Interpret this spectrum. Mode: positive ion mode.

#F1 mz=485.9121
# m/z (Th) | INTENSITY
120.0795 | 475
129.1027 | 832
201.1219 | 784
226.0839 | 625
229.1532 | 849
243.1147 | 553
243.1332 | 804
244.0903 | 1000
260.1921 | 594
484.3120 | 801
Unassigned. Observed at 204 s.

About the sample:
Sample origin: Homo sapiens
Mass spectrometer: maXis
Material: sputum
Extract: ethyl acetate and methanol
Clinical group: cystic fibrosis
Method: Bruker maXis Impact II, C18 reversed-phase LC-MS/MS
Dataset: Longitudinal CF Sputum Samples
Tags: Cystic Fibrosis
